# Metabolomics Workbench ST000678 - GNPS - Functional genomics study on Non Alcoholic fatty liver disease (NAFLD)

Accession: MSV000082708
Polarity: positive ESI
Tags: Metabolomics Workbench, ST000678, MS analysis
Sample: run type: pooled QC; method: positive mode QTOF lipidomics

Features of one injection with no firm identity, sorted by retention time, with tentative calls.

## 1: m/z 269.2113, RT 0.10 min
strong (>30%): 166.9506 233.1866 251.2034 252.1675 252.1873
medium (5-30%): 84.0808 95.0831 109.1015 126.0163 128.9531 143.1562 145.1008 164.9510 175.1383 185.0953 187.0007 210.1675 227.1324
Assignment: Small ions: 109.1015 C8H13+. Formula: undetermined. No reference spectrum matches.

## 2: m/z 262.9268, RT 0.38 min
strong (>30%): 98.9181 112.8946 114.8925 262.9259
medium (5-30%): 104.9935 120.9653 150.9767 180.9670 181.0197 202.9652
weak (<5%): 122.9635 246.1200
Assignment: Likely inorganic or metal-containing ion. Estimated probability 0.80.

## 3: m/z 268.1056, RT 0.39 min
strong (>30%): 136.0612 [C5H6N5+ (C5H8O4 lost)] 268.1029 [C10H14N5O4+ precursor]
medium (5-30%): 119.0347 185.9591
weak (<5%): 112.8957 191.9816
Assignment: Tentatively Adenosine, Nc1ncnc2c1ncn2C1OC(CO)C(O)C1O or a related isomer (C10H13N5O4, [M+H]+). A better scan would help confirm this. Estimated probability 0.56.
Candidates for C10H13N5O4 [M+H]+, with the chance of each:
  Adenosine, Nc1ncnc2c1ncn2C1OC(CO)C(O)C1O, p=26%
  5-[(6-aminopurin-9-yl)methyl]oxolane-2,3,4-triol, Nc1ncnc2c1ncn2CC1OC(O)C(O)C1O, p=3%
  4-(6-aminopurin-9-yl)-2-(hydroxymethyl)oxolane-3,4-diol, Nc1ncnc2c1ncn2C1(O)COC(CO)C1O, p=3%
  not listed, p=68%

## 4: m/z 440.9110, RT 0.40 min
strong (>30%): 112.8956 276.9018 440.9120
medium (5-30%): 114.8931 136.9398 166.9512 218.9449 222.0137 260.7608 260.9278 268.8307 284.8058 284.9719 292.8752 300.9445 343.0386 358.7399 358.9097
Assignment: Likely inorganic or metal-containing ion. Estimated probability 0.80.

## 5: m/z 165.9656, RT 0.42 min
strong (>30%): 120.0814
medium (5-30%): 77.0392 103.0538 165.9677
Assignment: Formula: undetermined. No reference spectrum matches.

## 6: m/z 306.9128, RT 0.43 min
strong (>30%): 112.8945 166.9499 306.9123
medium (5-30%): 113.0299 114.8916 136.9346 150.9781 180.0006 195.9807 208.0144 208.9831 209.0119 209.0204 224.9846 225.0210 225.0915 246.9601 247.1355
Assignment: Likely inorganic or metal-containing ion. A better scan would help confirm this. Estimated probability 0.59.

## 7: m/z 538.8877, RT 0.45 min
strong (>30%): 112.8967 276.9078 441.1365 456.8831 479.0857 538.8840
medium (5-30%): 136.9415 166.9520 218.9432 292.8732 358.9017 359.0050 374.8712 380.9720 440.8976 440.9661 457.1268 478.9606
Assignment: Likely inorganic or metal-containing ion. Estimated probability 0.65.

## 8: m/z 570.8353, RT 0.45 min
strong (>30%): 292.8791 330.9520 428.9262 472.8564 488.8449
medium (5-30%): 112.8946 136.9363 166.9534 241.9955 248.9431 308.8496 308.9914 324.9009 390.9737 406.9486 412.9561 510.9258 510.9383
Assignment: Likely inorganic or metal-containing ion. Estimated probability 0.65.

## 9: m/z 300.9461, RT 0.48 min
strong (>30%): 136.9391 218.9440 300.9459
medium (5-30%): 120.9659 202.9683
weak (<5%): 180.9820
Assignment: Likely inorganic or metal-containing ion. Estimated probability 0.80.

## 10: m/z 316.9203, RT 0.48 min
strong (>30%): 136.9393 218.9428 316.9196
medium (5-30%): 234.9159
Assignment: Reads as salt cluster ion (C4H9O8PNaK2+). Estimated probability 0.97.

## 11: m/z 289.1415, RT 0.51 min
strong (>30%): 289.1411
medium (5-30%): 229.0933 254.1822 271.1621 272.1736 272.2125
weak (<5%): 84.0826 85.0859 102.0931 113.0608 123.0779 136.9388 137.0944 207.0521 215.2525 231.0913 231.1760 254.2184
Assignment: Formula: undetermined. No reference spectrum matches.

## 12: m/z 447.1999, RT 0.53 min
strong (>30%): 59.0621 133.0642 [C9H9O+] 297.1337 [C15H21O6+ (C9H10O2 lost)] 429.1908 [C24H29O7+ (H2O lost)]
medium (5-30%): 60.0821 194.1140 195.1185 226.1080 279.1240 [C15H19O5+ (C9H12O3 lost)] 388.1835 411.1749 411.1994 430.1890
weak (<5%): 60.0633 105.0339 [C7H5O+] 196.1208 225.1094 243.1024 [C15H15O3+]
Assignment: Likely formula C24H30O8 ([M+H]+, ion C24H31O8+). Estimated probability 0.89.

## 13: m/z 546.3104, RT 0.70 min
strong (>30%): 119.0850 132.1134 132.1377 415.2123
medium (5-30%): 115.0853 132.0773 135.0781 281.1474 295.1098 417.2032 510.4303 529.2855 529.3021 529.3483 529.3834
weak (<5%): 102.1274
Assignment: Small ions: 132.1377 C7H18NO+, 132.1134 C5H14N3O+, 119.0850 C9H11+. Formula: undetermined. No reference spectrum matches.

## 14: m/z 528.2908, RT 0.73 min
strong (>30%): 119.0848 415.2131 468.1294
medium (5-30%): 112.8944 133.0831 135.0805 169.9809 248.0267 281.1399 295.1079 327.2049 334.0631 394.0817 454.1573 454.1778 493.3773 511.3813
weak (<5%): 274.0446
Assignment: Small ions: 135.0805 C9H11O+, 119.0848 C9H11+. Formula: undetermined. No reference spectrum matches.

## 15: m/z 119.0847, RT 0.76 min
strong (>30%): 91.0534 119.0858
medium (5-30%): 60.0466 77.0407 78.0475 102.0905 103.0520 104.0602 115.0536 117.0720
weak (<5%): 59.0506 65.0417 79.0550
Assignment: Neutral losses: C2H4 to 91.0534. Small ions: 91.0534 C7H7+, 79.0550 C6H7+. Possible markers: 91.0534 (benzyl or tropylium). Formula: undetermined. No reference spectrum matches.

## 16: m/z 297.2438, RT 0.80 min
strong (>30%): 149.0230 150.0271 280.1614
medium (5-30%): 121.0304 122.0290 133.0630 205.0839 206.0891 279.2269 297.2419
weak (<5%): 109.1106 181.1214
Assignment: Ion formula probably C18H33O3+. A better scan would help confirm this. Much of the strong signal is not assigned to this ion.

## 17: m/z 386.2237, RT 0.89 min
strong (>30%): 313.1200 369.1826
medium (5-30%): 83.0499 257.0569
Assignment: Small ions: 83.0499 C5H7O+. Formula candidates: C25H28N3O+ 0.79. If right, neutral C25H27N3O, [M+H]+. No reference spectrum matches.

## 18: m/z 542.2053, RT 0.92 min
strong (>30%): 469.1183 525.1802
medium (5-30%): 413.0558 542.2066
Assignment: Formula candidates: C34H28N3O4+ 0.18. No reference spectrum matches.

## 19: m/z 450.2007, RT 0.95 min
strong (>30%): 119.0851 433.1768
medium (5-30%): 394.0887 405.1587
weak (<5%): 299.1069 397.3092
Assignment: Small ions: 119.0851 C9H11+. Formula candidates: C25H28N3O5+ 0.30. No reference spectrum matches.

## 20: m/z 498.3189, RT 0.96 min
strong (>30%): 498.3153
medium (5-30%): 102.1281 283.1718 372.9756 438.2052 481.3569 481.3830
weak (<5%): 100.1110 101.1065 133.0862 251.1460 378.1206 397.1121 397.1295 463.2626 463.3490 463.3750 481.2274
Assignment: Small ions: 133.0862 C6H13O3+, 102.1281 C6H16N+, 101.1065 C5H13N2+, 100.1110 C6H14N+. Formula: undetermined. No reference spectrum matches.

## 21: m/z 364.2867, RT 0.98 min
strong (>30%): 88.1126 [C5H14N+] 364.2832 [C22H38NO3+ precursor]
medium (5-30%): 281.1597 329.2492 347.2347 347.2563 [C22H35O3+ (NH3 lost)]
weak (<5%): 151.0967 197.1900 [C13H25O+ (C9H13NO2 lost)] 302.2992 311.2322 311.2472 328.3101 329.2013 329.2721 347.2779 347.2867
Assignment: Ion formula probably C22H38NO3+. Estimated probability 0.55.

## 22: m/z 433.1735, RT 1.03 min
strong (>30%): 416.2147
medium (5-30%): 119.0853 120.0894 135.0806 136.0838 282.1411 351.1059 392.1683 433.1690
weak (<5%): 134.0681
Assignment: Small ions: 135.0806 C9H11O+, 119.0853 C9H11+. Formula: undetermined. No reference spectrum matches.

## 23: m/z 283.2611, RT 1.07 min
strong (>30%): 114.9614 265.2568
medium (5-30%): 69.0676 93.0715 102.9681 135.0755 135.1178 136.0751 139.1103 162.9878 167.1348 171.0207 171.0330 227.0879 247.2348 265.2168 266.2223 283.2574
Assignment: Formula: undetermined. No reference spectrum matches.

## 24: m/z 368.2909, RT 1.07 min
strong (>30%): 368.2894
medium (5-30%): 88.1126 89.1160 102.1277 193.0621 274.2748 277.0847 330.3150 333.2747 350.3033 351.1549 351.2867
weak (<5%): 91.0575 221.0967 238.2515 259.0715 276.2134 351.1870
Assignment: Small ions: 102.1277 C6H16N+, 88.1126 C5H14N+. Formula: undetermined. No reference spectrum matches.

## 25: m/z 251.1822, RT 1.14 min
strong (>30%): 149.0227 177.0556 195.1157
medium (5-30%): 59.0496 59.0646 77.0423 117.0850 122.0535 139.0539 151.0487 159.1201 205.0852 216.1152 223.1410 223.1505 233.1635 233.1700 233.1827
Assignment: Neutral losses: C2H4 to 223.1505. Formula: undetermined. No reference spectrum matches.
